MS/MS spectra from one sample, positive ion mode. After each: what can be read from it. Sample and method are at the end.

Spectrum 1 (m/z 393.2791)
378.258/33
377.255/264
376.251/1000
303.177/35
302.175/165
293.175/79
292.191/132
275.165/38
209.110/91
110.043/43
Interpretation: Mass differences fit NH3 to 376.251. Ranked ion formulas (unconfirmed): C19H41N2O4S+ (score 0.55, explains 34%). If right, neutral C19H40N2O4S, [M+H]+. If C19H41N2O4S+: peaks explained: 376.251 C19H38NO4S+, 209.110 C11H17N2S+. RT 265 s.

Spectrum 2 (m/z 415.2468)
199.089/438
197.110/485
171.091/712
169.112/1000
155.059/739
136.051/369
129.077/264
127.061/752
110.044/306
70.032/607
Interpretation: Small ions: 171.091 C11H11N2+. RT 111 s.

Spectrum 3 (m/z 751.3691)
751.369/804 C38H51N6O10+ (precursor)
490.234/292
489.231/1000 C19H33N6O9+
360.184/294
326.161/560
263.125/798 C11H15N6O2+
261.110/504 C11H13N6O2+
233.113/322 C9H17N2O5+
197.110/271
166.065/261 C12H8N+
Interpretation: Best ion formula, uncertain: C38H51N6O10+. This spectrum alone may not be enough to confirm it. RT 180 s.
Chance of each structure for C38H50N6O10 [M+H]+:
  CC(C)C(NC(=O)C1CCCN1C(=O)C(N)Cc1ccc(O)cc1)C(=O)NC(CCC(=O)O)C(=O)N1CCCC1C(=O)NC(Cc1ccccc1)C(=O)O, p=42%
  not listed, p=58%

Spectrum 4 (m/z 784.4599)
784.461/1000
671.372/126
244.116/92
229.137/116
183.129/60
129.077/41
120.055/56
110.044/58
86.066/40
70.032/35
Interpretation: Unassigned. RT 228 s.

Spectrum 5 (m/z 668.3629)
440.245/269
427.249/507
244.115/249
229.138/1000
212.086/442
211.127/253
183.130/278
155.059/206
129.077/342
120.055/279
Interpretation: No annotation. RT 177 s.

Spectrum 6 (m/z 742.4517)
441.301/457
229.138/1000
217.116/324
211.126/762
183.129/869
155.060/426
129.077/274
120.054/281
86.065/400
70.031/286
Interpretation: Best ion formula, uncertain: C38H60N7O8+. This spectrum alone may not be enough to confirm it. RT 215 s.
Chance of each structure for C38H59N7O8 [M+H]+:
  CCC(C)C(NC(=O)C(NC(=O)C1CCCN1C(=O)C(Cc1ccccc1)NC(=O)C1CCCN1C(=O)CN)C(C)CC)C(=O)NC(C(=O)O)C(C)C, p=11%
  CCC(C)C(NC(=O)C1CCCN1C(=O)C(Cc1ccccc1)NC(=O)C1CCCN1C(=O)CN)C(=O)NC(CC(C)C)C(=O)NC(C(=O)O)C(C)C, p=6%
  not listed, p=83%

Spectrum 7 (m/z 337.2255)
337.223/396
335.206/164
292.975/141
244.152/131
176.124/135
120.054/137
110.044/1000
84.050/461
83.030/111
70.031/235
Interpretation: Unknown. RT 268 s.

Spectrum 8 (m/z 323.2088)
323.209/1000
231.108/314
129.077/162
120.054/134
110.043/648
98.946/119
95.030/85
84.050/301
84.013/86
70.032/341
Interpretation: Unassigned. RT 248 s.

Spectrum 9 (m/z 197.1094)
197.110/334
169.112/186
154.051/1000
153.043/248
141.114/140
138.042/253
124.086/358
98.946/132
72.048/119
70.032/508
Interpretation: Not annotated. RT 83 s.

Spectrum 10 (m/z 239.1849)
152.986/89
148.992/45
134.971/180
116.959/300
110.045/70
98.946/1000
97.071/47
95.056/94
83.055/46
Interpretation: Reads as inorganic or metal-containing ion. RT 283 s.

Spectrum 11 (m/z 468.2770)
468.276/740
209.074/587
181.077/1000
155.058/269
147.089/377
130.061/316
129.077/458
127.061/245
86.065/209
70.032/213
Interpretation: No annotation. RT 69 s.

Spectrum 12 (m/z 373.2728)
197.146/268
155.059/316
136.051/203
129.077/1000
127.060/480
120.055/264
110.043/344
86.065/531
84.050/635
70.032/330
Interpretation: No annotation. RT 107 s.

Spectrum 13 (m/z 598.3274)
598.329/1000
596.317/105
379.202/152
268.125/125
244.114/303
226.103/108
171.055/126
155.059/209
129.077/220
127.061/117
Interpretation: Unassigned. RT 108 s.

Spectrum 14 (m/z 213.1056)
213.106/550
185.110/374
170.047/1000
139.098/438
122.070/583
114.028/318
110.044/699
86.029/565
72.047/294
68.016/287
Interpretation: Mass differences fit CO to 185.110. RT 48 s.

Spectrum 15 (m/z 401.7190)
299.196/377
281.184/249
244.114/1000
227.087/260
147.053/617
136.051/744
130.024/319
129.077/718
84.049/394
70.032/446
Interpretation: Not annotated. RT 139 s.

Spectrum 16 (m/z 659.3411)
659.341/224 C32H47N6O9+ (precursor)
491.247/137 C19H35N6O9+
345.175/205
344.172/1000 C17H22N5O3+
229.102/187
227.086/514
199.089/269
169.076/422 C11H9N2+
141.078/272
120.054/175
Interpretation: Best ion formula, uncertain: C32H47N6O9+. This spectrum alone may not be enough to confirm it. RT 180 s.
Chance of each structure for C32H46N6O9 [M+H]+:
  CC(N)C(=O)N1CCCC1C(=O)NC(Cc1ccccc1)C(=O)N1CCCC1C(=O)NC(CCC(=O)O)C(=O)NC(C(=O)O)C(C)C (in silico), p=15%
  not listed, p=85%

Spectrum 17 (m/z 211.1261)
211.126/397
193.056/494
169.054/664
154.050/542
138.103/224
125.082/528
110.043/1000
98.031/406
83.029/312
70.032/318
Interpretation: No confident match or formula. RT 244 s.

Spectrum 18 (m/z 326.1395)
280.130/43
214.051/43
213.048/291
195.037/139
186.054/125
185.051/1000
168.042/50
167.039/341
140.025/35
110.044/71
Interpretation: Best ion formula, uncertain: C19H20NO4+. This scan alone may not settle the call. Some main peaks are unassigned, so the spectrum may be mixed. RT 242 s.

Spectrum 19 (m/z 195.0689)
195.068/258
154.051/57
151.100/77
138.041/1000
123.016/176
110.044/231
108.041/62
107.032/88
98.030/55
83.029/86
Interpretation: No annotation. RT 284 s.

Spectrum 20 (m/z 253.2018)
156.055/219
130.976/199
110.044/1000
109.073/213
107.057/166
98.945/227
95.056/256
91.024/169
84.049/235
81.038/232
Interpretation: Unassigned. RT 234 s.

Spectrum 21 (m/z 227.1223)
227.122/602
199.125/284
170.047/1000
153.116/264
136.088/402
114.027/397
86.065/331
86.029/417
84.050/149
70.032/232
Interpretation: No annotation. RT 96 s.

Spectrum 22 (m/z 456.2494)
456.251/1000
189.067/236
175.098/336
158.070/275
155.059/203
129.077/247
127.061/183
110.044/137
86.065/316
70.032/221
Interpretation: No annotation. RT 53 s.

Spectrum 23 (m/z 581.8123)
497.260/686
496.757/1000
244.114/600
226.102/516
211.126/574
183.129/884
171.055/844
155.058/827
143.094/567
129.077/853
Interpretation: No annotation. RT 154 s.

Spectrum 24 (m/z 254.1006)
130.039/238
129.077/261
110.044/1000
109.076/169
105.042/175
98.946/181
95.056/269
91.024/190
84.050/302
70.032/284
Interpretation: Small ions: 130.039 C7H4N3+, 109.076 C6H9N2+. RT 233 s.

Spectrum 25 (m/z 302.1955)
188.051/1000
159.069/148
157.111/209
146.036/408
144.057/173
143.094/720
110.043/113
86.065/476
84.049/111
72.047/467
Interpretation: Unknown. RT 119 s.

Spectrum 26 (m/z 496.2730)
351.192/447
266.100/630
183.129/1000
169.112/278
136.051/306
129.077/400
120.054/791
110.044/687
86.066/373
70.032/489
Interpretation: No confident match or formula. RT 173 s.

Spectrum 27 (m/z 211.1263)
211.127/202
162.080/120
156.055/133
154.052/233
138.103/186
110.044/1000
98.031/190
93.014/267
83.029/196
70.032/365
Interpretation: No confident match or formula. RT 217 s.

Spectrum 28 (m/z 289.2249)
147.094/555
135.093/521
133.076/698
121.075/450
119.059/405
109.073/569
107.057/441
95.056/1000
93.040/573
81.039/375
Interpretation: Unknown. RT 236 s.

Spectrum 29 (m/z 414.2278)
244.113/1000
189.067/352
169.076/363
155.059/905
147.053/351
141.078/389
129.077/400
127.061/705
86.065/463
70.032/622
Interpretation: Unassigned. RT 57 s.

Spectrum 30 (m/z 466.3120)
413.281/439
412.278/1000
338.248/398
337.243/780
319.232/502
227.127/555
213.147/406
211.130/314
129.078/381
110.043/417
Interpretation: Mass differences fit 3 H2O to 412.278. RT 232 s.

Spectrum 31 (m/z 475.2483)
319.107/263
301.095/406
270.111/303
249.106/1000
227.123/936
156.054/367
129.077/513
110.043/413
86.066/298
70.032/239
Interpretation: No confident match or formula. RT 124 s.

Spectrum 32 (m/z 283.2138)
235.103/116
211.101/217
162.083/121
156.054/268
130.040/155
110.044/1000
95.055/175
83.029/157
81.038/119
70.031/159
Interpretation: Unknown. RT 249 s.

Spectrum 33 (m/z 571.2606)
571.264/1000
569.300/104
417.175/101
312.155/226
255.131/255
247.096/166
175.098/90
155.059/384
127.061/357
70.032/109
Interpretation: Unassigned. RT 64 s.

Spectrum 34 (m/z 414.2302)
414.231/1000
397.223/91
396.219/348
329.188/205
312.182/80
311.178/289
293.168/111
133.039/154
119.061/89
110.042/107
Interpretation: Mass differences fit H2O to 396.219. Small ions: 119.061 C7H7N2+. RT 286 s.

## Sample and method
Organism or sample type: Paenibacillus
Acquired on: impact HD
Preparation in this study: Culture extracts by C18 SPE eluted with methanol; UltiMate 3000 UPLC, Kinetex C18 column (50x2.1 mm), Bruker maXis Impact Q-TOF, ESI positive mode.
Time: 48 h
Medium: Nutrient Broth
Material: bacterial culture extract
Data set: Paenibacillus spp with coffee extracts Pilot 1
